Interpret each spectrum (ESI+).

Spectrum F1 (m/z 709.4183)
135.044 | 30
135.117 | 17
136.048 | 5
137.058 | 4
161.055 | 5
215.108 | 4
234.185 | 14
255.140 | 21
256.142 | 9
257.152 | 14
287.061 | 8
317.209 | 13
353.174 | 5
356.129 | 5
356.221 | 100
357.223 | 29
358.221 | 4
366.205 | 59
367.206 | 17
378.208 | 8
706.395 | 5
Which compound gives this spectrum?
Best ion formula, uncertain: C42H58N2NaO6+. Another ion of the same compound would help confirm this. RT 7.4 min.
Peaks: 358.221 = C18H32NO6+; 356.129 = C23H18NO3+; 353.174 = C22H25O4+; 317.209 = C18H30NaO3+; 234.185 = C15H24NO+; 161.055 = C5H9N2O4+; 137.058 = C6H10NaO2+; 135.117 = C10H15+; 135.044 = C8H7O2+

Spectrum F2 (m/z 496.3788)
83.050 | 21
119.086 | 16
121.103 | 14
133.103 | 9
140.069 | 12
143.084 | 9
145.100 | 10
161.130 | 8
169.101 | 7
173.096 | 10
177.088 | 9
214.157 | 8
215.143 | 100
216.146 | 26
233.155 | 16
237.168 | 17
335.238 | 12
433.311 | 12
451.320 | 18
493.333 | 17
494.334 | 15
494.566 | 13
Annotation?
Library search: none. Tentative formulas, best first: C32H50NO3+ 0.36. Precursor loses C2H7N to 451.320. By mass alone: 169.101 C13H13+, 119.086 C9H11+. RT 8.6 min.

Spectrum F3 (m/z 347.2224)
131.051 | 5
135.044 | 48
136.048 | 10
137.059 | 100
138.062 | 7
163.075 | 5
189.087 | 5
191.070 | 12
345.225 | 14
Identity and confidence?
Ion C21H31O4+, likely [M+H]+ of C21H30O4; structure open. RT 7.3 min.
Peaks: 191.070 = C11H11O3+; 163.075 = C10H11O2+; 137.059 = C8H9O2+; 135.044 = C8H7O2+

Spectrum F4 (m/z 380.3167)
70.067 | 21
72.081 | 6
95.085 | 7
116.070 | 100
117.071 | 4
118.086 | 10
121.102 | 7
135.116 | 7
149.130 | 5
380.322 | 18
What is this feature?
Tentatively the lipid FA 18:2 amide of valine (C23H41NO3, [M+H]+). RT 8.8 min.
Peaks: 121.102 = C9H13+; 118.086 = C5H12NO2+; 116.070 = C5H10NO2+; 95.085 = C7H11+; 72.081 = C4H10N+

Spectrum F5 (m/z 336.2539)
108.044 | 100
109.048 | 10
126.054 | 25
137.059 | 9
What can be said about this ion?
Ion C20H34NO3+, likely [M+H]+ of C20H33NO3; structure open. RT 8.3 min.
Peaks: 137.059 = C8H9O2+; 126.054 = C6H8NO2+; 108.044 = C6H6NO+

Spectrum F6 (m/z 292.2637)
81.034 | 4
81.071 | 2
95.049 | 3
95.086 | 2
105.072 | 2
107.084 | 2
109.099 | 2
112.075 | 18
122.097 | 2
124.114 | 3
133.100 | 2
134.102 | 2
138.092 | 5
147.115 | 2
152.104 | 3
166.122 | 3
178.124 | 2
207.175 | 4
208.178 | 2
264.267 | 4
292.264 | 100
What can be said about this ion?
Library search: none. Tentative formulas, best first: C19H34NO+ 0.57. If right, neutral C19H33NO, [M+H]+. Under C19H34NO+: fragments: 207.175 C14H23O+, 166.122 C10H16NO+, 138.092 C8H12NO+, 133.100 C10H13+, 122.097 C8H12N+, 112.075 C6H10NO+, 95.086 C7H11+, 95.049 C6H7O+, 81.034 C5H5O+. RT 8.7 min.

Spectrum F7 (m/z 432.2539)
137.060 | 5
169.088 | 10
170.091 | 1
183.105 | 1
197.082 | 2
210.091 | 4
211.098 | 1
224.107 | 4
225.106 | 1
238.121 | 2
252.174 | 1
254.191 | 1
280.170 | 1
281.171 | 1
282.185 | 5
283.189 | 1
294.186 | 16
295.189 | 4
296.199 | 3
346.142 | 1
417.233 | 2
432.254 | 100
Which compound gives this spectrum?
Best ion formula, uncertain: C28H34NO3+. RT 7.5 min.
Peaks: 432.254 = precursor; 294.186 = C20H24NO+; 282.185 = C19H24NO+; 280.170 = C19H22NO+; 252.174 = C18H22N+; 224.107 = C15H14NO+; 210.091 = C14H12NO+; 169.088 = C12H11N+•; 137.060 = C8H9O2+

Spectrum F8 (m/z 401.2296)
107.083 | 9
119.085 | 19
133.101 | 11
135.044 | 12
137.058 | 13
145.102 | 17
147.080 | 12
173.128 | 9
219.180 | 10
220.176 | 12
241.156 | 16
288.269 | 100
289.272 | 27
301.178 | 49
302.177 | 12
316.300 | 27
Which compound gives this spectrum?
Best ion formula, uncertain: C22H34NaO5+. Much of the strong signal is not assigned to this ion. RT 7.5 min.

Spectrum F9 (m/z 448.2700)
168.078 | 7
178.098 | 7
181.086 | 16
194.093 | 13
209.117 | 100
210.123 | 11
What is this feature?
Best ion formula, uncertain: C25H38NO6+. RT 7.2 min.
Peaks: 209.117 = C12H17O3+; 194.093 = C11H14O3+•; 181.086 = C10H13O3+

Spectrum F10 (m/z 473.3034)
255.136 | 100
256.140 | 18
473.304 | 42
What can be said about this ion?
Best ion formula, uncertain: C30H42NaO3+. RT 8.6 min.
Peaks: 473.304 = precursor; 255.136 = C15H20NaO2+

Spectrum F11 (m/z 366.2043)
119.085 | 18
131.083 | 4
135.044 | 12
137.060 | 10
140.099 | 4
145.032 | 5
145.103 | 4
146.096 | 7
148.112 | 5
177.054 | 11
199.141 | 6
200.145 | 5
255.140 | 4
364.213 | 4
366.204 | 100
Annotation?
[M+Na]+ of C21H29NO3, probably Piperolein B, O=C(CCCCCCC=Cc1ccc2c(c1)OCO2)N1CCCCC1. Likely class: Benzodioxoles. Another ion of the same compound would help confirm this. RT 7.4 min.
Peaks: 366.204 = precursor; 177.054 = C10H9O3+; 148.112 = C10H14N+; 146.096 = C10H12N+; 137.060 = C8H9O2+; 135.044 = C8H7O2+; 119.085 = C9H11+

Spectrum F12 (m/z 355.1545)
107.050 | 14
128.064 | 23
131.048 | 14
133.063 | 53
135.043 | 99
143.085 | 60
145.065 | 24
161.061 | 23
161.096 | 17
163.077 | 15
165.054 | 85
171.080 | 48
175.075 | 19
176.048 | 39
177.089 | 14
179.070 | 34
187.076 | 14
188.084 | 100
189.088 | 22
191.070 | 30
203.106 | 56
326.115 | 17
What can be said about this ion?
[M+H]+ of C21H22O5, probably CC=Cc1cc(OC)c2c(c1)C(C)C(c1cc(OC)c3c(c1)OCO3)O2. Likely class: 2-arylbenzofuran flavonoids. RT 7.6 min.
Candidates for C21H22O5 [M+H]+, with the chance of each: CC=Cc1cc(OC)c2c(c1)C(C)C(c1cc(OC)c3c(c1)OCO3)O2, p=0.85; not listed, p=0.15
Peaks: 326.115 = C19H18O5+•; 203.106 = C13H15O2+; 191.070 = C11H11O3+; 179.070 = C10H11O3+; 175.075 = C11H11O2+; 171.080 = C12H11O+; 165.054 = C9H9O3+; 161.096 = C11H13O+; 161.061 = C10H9O2+; 145.065 = C10H9O+; 143.085 = C11H11+; 135.043 = C8H7O2+; 131.048 = C9H7O+; 107.050 = C7H7O+

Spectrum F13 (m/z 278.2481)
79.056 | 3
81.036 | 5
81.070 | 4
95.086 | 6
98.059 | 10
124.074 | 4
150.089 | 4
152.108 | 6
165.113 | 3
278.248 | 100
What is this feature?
Ion C18H32NO+, likely [M+H]+ of C18H31NO; structure open. RT 8.3 min.

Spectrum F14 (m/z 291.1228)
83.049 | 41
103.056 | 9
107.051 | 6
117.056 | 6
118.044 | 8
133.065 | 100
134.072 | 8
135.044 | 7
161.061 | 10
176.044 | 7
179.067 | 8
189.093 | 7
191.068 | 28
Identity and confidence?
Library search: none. Tentative formulas, best first: C16H19O5+ 0.72. If right, neutral C16H18O5, [M+H]+. Under C16H19O5+: main product ions: 135.044 C8H7O2+, 133.065 C9H9O+, 83.049 C5H7O+. RT 7.5 min.

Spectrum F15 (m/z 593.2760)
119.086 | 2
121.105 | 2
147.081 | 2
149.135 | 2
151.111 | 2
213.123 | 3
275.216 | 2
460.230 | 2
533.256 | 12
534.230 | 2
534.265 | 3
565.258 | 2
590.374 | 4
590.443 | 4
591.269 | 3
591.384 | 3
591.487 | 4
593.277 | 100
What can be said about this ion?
Best ion formula, uncertain: C35H37N4O5+. RT 8.8 min.

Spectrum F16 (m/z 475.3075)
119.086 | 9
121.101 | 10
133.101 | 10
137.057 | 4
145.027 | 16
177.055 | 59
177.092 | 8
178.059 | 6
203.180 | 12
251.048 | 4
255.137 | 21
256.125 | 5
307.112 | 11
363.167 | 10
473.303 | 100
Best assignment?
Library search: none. No confident formula. By mass alone: 133.101 C10H13+, 121.101 C9H13+, 119.086 C9H11+. RT 8.4 min.

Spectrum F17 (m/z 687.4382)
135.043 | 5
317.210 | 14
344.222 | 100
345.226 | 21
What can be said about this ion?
Best ion formula, uncertain: C42H59N2O6+. Likely class: Benzodioxoles. RT 7.4 min.
Peaks: 344.222 = C21H30NO3+; 135.043 = C8H7O2+

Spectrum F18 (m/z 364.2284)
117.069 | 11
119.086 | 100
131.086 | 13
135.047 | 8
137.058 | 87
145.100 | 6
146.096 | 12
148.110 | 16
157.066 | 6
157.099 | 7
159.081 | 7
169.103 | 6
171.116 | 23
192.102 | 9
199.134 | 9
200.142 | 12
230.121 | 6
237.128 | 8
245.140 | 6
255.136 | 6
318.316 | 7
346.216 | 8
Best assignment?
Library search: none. No confident formula. By mass alone: 119.086 C9H11+, 117.069 C9H9+. RT 7.3 min.

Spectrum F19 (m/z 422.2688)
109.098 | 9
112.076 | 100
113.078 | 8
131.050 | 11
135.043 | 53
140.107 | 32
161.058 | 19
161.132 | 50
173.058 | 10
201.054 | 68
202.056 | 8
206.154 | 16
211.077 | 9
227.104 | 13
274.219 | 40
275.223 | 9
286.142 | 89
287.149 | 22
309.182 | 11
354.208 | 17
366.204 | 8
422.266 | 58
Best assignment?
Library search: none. Tentative formulas, best first: C19H40N3O5S+ 0.14. By mass alone: 161.132 C12H17+, 140.107 C8H14NO+, 112.076 C6H10NO+. RT 8.3 min.

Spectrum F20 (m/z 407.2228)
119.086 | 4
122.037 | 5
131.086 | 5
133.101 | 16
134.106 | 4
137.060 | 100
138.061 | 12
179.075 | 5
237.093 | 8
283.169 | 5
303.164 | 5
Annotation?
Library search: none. No confident formula. By mass alone: 137.060 C8H9O2+, 133.101 C10H13+. RT 8.1 min.

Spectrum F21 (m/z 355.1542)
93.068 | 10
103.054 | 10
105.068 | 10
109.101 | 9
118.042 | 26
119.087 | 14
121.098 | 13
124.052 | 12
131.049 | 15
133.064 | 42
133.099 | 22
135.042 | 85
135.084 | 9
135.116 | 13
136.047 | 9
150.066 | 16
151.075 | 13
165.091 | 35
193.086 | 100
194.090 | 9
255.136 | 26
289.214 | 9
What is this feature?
The ion is C21H23O5+. This scan alone may not settle the call. RT 7.0 min.
Candidates for C21H24O6 [M+H-H2O]+, with the chance of each: Kadsurin A, C=CCC1=CC2(OC)C(C)C(c3ccc4c(c3)OCO4)OC2(OC)CC1=O, p=0.17; not listed, p=0.83
Peaks: 193.086 = C11H13O3+; 165.091 = C10H13O2+; 151.075 = C9H11O2+; 135.116 = C10H15+; 133.064 = C9H9O+; 131.049 = C9H7O+; 124.052 = C7H8O2+•; 118.042 = C8H6O+•; 109.101 = C8H13+; 103.054 = C8H7+

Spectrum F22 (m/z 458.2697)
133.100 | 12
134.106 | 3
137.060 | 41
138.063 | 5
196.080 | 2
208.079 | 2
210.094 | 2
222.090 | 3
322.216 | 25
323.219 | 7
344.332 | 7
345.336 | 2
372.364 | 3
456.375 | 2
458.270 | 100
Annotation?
Best ion formula, uncertain: C30H36NO3+. RT 8.7 min.
Peaks: 458.270 = precursor; 322.216 = C22H28NO+; 137.060 = C8H9O2+; 133.100 = C10H13+

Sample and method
Source given for the study: food metagenome
MS platform: maXis
Method: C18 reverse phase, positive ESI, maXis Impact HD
Material: food
Extract: ethanol-water
Study: GFOP - Food - Plate1-26;28
